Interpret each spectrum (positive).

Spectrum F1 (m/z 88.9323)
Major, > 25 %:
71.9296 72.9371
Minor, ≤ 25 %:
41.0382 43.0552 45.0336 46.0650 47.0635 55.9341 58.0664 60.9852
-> Likely iron adduct ion: FeHO2+. (p = 0.97).

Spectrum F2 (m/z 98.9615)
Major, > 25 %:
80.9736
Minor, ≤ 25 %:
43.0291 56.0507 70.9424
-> Reads as inorganic or metal-containing ion. (p = 0.80).

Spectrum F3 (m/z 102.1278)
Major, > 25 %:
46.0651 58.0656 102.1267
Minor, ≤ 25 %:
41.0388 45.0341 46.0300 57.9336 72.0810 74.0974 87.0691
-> [M+H]+ of C6H15N; best candidate, uncertain: Triethylamine, CCN(CC)CC. This spectrum alone may not be enough to confirm it. (p = 0.52).
Assigned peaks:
  41.0388 C3H5+ (C3H11N lost)
  46.0651 C2H8N+ (C4H8 lost)
  58.0656 C3H8N+ (C3H8 lost)
  72.0810 C4H10N+ (C2H6 lost)
  102.1267 C6H16N+ (precursor)
Chance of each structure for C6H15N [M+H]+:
  Triethylamine, CCN(CC)CC 52%
  not listed 48%

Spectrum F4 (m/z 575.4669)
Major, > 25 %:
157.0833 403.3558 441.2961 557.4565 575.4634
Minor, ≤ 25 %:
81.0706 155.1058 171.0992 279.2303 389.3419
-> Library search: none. Formula: undetermined. Mass differences fit H2O to 557.4565. Low-mass fragments fit 81.0706 C6H9+.

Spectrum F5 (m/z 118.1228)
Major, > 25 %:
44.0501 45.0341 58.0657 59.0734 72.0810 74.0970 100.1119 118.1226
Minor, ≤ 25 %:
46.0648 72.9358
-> [M+H]+ of C6H15NO, probably N,N-Diethylethanolamine, CCN(CC)CCO. Likely class: Organonitrogen compounds. (p = 0.80).
Assigned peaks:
  44.0501 C2H6N+ (C4H10O lost)
  45.0341 C2H5O+ (C4H11N lost)
  46.0648 C2H8N+ (C4H8O lost)
  58.0657 C3H8N+ (C3H8O lost)
  72.0810 C4H10N+ (C2H6O lost)
  74.0970 C4H12N+ (C2H4O lost)
  100.1119 C6H14N+ (H2O lost)
  118.1226 C6H16NO+ (precursor)
Chance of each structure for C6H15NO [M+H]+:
  N,N-Diethylethanolamine, CCN(CC)CCO 80%
  not listed 20%

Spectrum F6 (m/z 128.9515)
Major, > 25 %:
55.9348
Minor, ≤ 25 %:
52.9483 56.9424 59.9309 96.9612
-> Reads as inorganic or metal-containing ion. (p = 0.80).

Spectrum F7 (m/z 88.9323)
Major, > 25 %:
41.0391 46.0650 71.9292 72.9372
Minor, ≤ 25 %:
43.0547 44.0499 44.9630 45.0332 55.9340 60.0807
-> Likely iron adduct ion: FeHO2+. (p = 0.97).

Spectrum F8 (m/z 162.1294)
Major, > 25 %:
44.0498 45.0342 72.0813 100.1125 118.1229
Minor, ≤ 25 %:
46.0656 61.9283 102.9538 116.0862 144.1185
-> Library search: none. Formula: undetermined. Mass differences fit H2O to 144.1185. Low-mass fragments fit 44.0498 C2H6N+.

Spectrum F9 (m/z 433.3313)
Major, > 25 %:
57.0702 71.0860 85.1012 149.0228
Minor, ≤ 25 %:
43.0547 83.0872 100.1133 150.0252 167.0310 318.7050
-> C27H45O4+; most likely C27H44O4 as [M+H]+. No structure assigned. Likely class: Benzene and substituted derivatives. (p = 0.88).
Assigned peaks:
  43.0547 C3H7+
  57.0702 C4H9+
  71.0860 C5H11+
  85.1012 C6H13+
  149.0228 C8H5O3+
Chance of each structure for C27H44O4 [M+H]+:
  CC(C)CCCCCCCOC(=O)c1ccccc1C(=O)OCCCCCCC(C)C 14%
  2-O-decyl 1-O-nonyl benzene-1,2-dicarboxylate, CCCCCCCCCCOC(=O)c1ccccc1C(=O)OCCCCCCCCC 9%
  not listed 77%

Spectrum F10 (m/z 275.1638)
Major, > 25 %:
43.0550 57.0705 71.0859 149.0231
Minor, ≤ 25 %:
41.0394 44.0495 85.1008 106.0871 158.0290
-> Tentative composition C17H23O3+. Likely class: Benzene and substituted derivatives. (p = 0.88).
Assigned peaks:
  41.0394 C3H5+
  43.0550 C3H7+
  57.0705 C4H9+
  71.0859 C5H11+
  85.1008 C6H13+ (C11H10O3 lost)
  149.0231 C8H5O3+ (C9H18 lost)
Chance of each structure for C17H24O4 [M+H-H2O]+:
  2-(3,5,5-trimethylhexoxycarbonyl)benzoic acid, CC(CCOC(=O)c1ccccc1C(=O)O)CC(C)(C)C 33%
  monoisononyl phthalate, CC(C)CCCCCCOC(=O)c1ccccc1C(=O)O 20%
  2-nonoxycarbonylbenzoic acid, CCCCCCCCCOC(=O)c1ccccc1C(=O)O 6%
  not listed 41%

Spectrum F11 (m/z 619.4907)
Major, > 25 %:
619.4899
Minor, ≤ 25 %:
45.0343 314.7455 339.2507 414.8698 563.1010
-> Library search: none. Candidate ion formulas, none certain: C38H67O6+, score 0.12. Low-mass fragments fit 45.0343 C2H5O+.

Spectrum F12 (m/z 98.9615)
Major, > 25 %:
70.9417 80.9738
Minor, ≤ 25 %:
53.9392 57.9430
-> Reads as inorganic or metal-containing ion. (p = 0.80).

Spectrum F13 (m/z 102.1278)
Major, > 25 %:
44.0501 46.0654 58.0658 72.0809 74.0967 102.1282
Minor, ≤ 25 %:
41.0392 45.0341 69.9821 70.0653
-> [M+H]+ of C6H15N, probably Triethylamine, CCN(CC)CC. Likely class: Organonitrogen compounds. (p = 0.79).
Assigned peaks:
  41.0392 C3H5+ (C3H11N lost)
  44.0501 C2H6N+ (C4H10 lost)
  46.0654 C2H8N+ (C4H8 lost)
  58.0658 C3H8N+ (C3H8 lost)
  72.0809 C4H10N+ (C2H6 lost)
  74.0967 C4H12N+ (C2H4 lost)
  102.1282 C6H16N+ (precursor)
Chance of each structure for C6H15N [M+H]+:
  Triethylamine, CCN(CC)CC 79%
  not listed 21%

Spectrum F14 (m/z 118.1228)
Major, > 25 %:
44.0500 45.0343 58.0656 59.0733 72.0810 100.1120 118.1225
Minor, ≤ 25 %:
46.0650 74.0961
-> [M+H]+ of C6H15NO, probably N,N-Diethylethanolamine, CCN(CC)CCO. Likely class: Organonitrogen compounds. (p = 0.80).
Assigned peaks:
  44.0500 C2H6N+ (C4H10O lost)
  45.0343 C2H5O+ (C4H11N lost)
  46.0650 C2H8N+ (C4H8O lost)
  58.0656 C3H8N+ (C3H8O lost)
  72.0810 C4H10N+ (C2H6O lost)
  74.0961 C4H12N+ (C2H4O lost)
  100.1120 C6H14N+ (H2O lost)
  118.1225 C6H16NO+ (precursor)
Chance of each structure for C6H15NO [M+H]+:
  N,N-Diethylethanolamine, CCN(CC)CCO 80%
  not listed 20%

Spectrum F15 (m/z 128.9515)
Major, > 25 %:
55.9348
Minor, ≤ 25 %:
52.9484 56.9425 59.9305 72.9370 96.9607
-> Reads as inorganic or metal-containing ion. (p = 0.80).

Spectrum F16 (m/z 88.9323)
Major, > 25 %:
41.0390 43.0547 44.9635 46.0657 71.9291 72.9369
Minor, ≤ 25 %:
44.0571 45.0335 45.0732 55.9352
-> Likely iron adduct ion: FeHO2+. (p = 0.97).

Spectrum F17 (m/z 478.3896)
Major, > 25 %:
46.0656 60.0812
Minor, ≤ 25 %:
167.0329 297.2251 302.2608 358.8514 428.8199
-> Tentative composition C29H52NO4+. (p = 0.53).
Assigned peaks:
  46.0656 C2H8N+
  60.0812 C3H10N+
  167.0329 C8H7O4+

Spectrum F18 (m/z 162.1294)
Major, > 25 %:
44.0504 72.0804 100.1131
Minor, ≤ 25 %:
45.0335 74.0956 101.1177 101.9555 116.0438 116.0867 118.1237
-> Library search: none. Formula: undetermined. Mass differences fit C2H6O to 116.0867. Low-mass fragments fit 74.0956 C4H12N+, 72.0804 C4H10N+, 44.0504 C2H6N+.

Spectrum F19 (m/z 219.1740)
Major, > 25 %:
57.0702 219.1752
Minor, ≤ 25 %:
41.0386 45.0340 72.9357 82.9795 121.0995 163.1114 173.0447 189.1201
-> Tentative composition C15H23O+. This spectrum alone may not be enough to confirm it. (p = 0.81).
Assigned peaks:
  41.0386 C3H5+ (C12H18O lost)
  45.0340 C2H5O+ (C13H18 lost)
  57.0702 C4H9+ (C11H14O lost)
  163.1114 C11H15O+ (C4H8 lost)
  219.1752 C15H23O+ (precursor)
Chance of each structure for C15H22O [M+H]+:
  3,5-Di-tert-butylbenzaldehyde, CC(C)(C)c1cc(C=O)cc(C(C)(C)C)c1 36%
  not listed 64%

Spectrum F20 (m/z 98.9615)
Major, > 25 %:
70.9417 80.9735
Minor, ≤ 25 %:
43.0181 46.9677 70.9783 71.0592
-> Reads as inorganic or metal-containing ion. (p = 0.80).

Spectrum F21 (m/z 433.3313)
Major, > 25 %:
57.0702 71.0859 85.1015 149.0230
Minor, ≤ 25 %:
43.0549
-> C27H45O4+; most likely C27H44O4 as [M+H]+. No structure assigned. Likely class: Benzene and substituted derivatives. (p = 0.92).
Assigned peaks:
  43.0549 C3H7+
  57.0702 C4H9+
  71.0859 C5H11+
  85.1015 C6H13+
  149.0230 C8H5O3+
Chance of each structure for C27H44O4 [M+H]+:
  CC(C)CCCCCCCOC(=O)c1ccccc1C(=O)OCCCCCCC(C)C 14%
  2-O-decyl 1-O-nonyl benzene-1,2-dicarboxylate, CCCCCCCCCCOC(=O)c1ccccc1C(=O)OCCCCCCCCC 9%
  not listed 77%

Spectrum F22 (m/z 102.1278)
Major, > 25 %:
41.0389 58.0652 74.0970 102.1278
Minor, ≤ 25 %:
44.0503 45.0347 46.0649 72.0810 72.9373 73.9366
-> [M+H]+ of C6H15N, probably Triethylamine, CCN(CC)CC. Likely class: Organonitrogen compounds. (p = 0.79).
Assigned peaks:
  41.0389 C3H5+ (C3H11N lost)
  44.0503 C2H6N+ (C4H10 lost)
  46.0649 C2H8N+ (C4H8 lost)
  58.0652 C3H8N+ (C3H8 lost)
  72.0810 C4H10N+ (C2H6 lost)
  74.0970 C4H12N+ (C2H4 lost)
  102.1278 C6H16N+ (precursor)
Chance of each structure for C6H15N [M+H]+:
  Triethylamine, CCN(CC)CC 79%
  not listed 21%

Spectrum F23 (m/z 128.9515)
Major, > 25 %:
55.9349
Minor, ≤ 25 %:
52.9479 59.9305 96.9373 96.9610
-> Reads as inorganic or metal-containing ion. (p = 0.80).

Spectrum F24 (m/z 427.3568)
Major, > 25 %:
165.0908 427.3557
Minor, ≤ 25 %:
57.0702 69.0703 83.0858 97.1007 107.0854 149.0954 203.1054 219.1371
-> C29H47O2+; most likely C29H46O2 as [M+H]+. No structure assigned. Likely class: Prenol lipids. (p = 0.74).
Assigned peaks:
  57.0702 C4H9+
  69.0703 C5H9+
  83.0858 C6H11+
  97.1007 C7H13+
  107.0854 C8H11+
  149.0954 C10H13O+
  165.0908 C10H13O2+
  203.1054 C13H15O2+
  219.1371 C14H19O2+
  427.3557 C29H47O2+ (precursor)
Chance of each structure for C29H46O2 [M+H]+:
  CC(C)=CCCC(C)=CCCC(C)CCCC1(C)CCc2c(C)c(O)c(C)c(C)c2O1 49%
  not listed 51%

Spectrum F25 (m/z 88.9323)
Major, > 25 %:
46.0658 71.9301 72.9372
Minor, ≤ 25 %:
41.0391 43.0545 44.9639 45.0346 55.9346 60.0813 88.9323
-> Likely iron adduct ion: FeHO2+. (p = 0.97).

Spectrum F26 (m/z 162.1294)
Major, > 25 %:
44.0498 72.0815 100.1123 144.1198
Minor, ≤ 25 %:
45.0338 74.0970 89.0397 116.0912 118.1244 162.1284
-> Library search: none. Formula: undetermined. Mass differences fit H2O to 144.1198. Low-mass fragments fit 100.1123 C6H14N+, 44.0498 C2H6N+.

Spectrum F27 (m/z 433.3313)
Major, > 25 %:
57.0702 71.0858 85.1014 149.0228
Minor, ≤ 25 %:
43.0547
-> C27H45O4+; most likely C27H44O4 as [M+H]+. No structure assigned. Likely class: Benzene and substituted derivatives. (p = 0.92).
Assigned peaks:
  43.0547 C3H7+
  57.0702 C4H9+
  71.0858 C5H11+
  85.1014 C6H13+
  149.0228 C8H5O3+
Chance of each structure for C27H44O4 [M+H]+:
  CC(C)CCCCCCCOC(=O)c1ccccc1C(=O)OCCCCCCC(C)C 14%
  2-O-decyl 1-O-nonyl benzene-1,2-dicarboxylate, CCCCCCCCCCOC(=O)c1ccccc1C(=O)OCCCCCCCCC 9%
  not listed 77%

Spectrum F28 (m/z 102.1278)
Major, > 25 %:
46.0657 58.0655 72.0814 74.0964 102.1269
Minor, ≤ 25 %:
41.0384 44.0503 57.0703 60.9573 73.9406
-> [M+H]+ of C6H15N, probably Triethylamine, CCN(CC)CC. Likely class: Organonitrogen compounds. (p = 0.80).
Assigned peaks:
  41.0384 C3H5+ (C3H11N lost)
  44.0503 C2H6N+ (C4H10 lost)
  46.0657 C2H8N+ (C4H8 lost)
  57.0703 C4H9+ (C2H7N lost)
  58.0655 C3H8N+ (C3H8 lost)
  72.0814 C4H10N+ (C2H6 lost)
  74.0964 C4H12N+ (C2H4 lost)
  102.1269 C6H16N+ (precursor)
Chance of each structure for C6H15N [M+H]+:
  Triethylamine, CCN(CC)CC 80%
  not listed 20%

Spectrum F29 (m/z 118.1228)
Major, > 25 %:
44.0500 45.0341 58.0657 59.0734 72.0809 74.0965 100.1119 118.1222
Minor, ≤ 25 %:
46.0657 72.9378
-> [M+H]+ of C6H15NO, probably N,N-Diethylethanolamine, CCN(CC)CCO. Likely class: Organonitrogen compounds. (p = 0.80).
Assigned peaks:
  44.0500 C2H6N+ (C4H10O lost)
  45.0341 C2H5O+ (C4H11N lost)
  46.0657 C2H8N+ (C4H8O lost)
  58.0657 C3H8N+ (C3H8O lost)
  72.0809 C4H10N+ (C2H6O lost)
  74.0965 C4H12N+ (C2H4O lost)
  100.1119 C6H14N+ (H2O lost)
  118.1222 C6H16NO+ (precursor)
Chance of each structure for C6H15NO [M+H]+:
  N,N-Diethylethanolamine, CCN(CC)CCO 80%
  not listed 20%

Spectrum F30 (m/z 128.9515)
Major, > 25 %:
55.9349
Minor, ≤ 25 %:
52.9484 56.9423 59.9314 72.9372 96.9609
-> Reads as inorganic or metal-containing ion. (p = 0.80).

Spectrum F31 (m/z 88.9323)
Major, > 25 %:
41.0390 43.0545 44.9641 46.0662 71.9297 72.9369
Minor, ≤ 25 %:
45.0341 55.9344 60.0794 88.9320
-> Likely iron adduct ion: FeHO2+. (p = 0.97).

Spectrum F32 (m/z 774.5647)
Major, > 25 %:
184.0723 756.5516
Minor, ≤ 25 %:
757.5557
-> C42H81NO9P+; most likely C42H80NO9P as [M+H]+. No structure assigned. Likely class: Glycerophospholipids. (p = 0.79).
Assigned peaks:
  184.0723 C5H15NO4P+
  756.5516 C42H79NO8P+ (H2O lost)

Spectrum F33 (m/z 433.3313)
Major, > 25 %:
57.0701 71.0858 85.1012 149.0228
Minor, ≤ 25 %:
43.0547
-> C27H45O4+; most likely C27H44O4 as [M+H]+. No structure assigned. Likely class: Benzene and substituted derivatives. (p = 0.92).
Assigned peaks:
  43.0547 C3H7+
  57.0701 C4H9+
  71.0858 C5H11+
  85.1012 C6H13+
  149.0228 C8H5O3+
Chance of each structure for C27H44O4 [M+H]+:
  CC(C)CCCCCCCOC(=O)c1ccccc1C(=O)OCCCCCCC(C)C 14%
  2-O-decyl 1-O-nonyl benzene-1,2-dicarboxylate, CCCCCCCCCCOC(=O)c1ccccc1C(=O)OCCCCCCCCC 9%
  not listed 77%

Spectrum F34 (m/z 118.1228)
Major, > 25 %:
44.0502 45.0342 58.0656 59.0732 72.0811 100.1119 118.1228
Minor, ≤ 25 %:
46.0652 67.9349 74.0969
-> [M+H]+ of C6H15NO, probably N,N-Diethylethanolamine, CCN(CC)CCO. Likely class: Organonitrogen compounds. (p = 0.80).
Assigned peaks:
  44.0502 C2H6N+ (C4H10O lost)
  45.0342 C2H5O+ (C4H11N lost)
  46.0652 C2H8N+ (C4H8O lost)
  58.0656 C3H8N+ (C3H8O lost)
  72.0811 C4H10N+ (C2H6O lost)
  74.0969 C4H12N+ (C2H4O lost)
  100.1119 C6H14N+ (H2O lost)
  118.1228 C6H16NO+ (precursor)
Chance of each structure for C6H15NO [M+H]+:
  N,N-Diethylethanolamine, CCN(CC)CCO 80%
  not listed 20%

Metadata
Source: Homo sapiens
Mass spectrometer: 6545 Q-TOF LC/MS
Data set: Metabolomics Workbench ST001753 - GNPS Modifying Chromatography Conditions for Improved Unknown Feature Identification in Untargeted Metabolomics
